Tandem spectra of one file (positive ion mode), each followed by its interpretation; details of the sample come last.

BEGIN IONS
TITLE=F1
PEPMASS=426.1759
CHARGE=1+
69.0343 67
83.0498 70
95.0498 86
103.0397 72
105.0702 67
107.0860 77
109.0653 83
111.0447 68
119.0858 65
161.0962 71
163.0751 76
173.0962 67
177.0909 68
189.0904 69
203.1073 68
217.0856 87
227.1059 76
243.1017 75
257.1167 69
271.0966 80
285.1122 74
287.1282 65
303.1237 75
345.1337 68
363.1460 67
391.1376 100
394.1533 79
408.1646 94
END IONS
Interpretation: The ion is C20H28NO9+. It comes off at 5.3 min.
Peak assignments: m/z 69.0343 C4H5O+ | m/z 83.0498 C5H7O+ | m/z 95.0498 C6H7O+ | m/z 103.0397 C4H7O3+ | m/z 105.0702 C8H9+ | m/z 107.0860 C8H11+ | m/z 109.0653 C7H9O+ | m/z 111.0447 C6H7O2+ | m/z 119.0858 C9H11+ | m/z 161.0962 C11H13O+ | m/z 163.0751 C10H11O2+ | m/z 173.0962 C12H13O+ | m/z 177.0909 C11H13O2+ | m/z 203.1073 C13H15O2+ | m/z 243.1017 C15H15O3+ | m/z 285.1122 C17H17O4+ | m/z 287.1282 C17H19O4+ | m/z 303.1237 C17H19O5+ | m/z 345.1337 C19H21O6+ (loss of CH7NO3) | m/z 363.1460 C19H23O7+ (loss of CH5NO2)

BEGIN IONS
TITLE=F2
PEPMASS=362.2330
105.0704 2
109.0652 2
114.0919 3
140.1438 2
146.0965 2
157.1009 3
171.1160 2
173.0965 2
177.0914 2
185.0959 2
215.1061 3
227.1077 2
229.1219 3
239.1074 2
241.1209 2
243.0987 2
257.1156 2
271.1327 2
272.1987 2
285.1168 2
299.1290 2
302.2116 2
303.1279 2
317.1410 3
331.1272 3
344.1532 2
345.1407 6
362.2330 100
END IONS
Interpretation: Tentative composition C21H32NO4+. A better scan would help confirm this. It comes off at 5.2 min.

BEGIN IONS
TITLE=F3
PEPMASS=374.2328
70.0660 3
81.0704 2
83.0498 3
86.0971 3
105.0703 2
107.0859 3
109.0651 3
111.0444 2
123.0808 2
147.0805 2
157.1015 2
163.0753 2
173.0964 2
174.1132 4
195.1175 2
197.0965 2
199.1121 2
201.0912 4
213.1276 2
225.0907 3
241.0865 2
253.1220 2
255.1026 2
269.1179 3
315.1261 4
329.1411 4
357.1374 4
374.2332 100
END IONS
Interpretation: Tentative composition C22H32NO4+. A better scan would help confirm this. It comes off at 5.2 min.
Possible structures (probability): vamorolone, CC1CC2C3CCC4=CC(=O)C=CC4(C)C3=CCC2(C)C1(O)C(=O)CO as [M+NH4]+, p=13% | CC12CC(O)C3C(CCC4=CC(=O)CCC43C)C1CCC2=C(CO)NC=O as [M+H]+, p=5% | something else, p=82%
Peak assignments: m/z 70.0660 C4H8N+ | m/z 81.0704 C6H9+ | m/z 83.0498 C5H7O+ | m/z 86.0971 C5H12N+ | m/z 105.0703 C8H9+ | m/z 107.0859 C8H11+ | m/z 109.0651 C7H9O+ | m/z 111.0444 C6H7O2+ | m/z 147.0805 C10H11O+ | m/z 157.1015 C12H13+ | m/z 163.0753 C10H11O2+ | m/z 173.0964 C12H13O+ | m/z 174.1132 C8H16NO3+ | m/z 195.1175 C15H15+ | m/z 197.0965 C14H13O+ | m/z 199.1121 C14H15O+ | m/z 201.0912 C13H13O2+ | m/z 213.1276 C15H17O+ | m/z 374.2332 C22H32NO4+ precursor

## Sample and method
Listed for the study as a whole: Synechococcus, environmental samples
Acquired on: Q Exactive
Method: Pos mode, MS2
Title: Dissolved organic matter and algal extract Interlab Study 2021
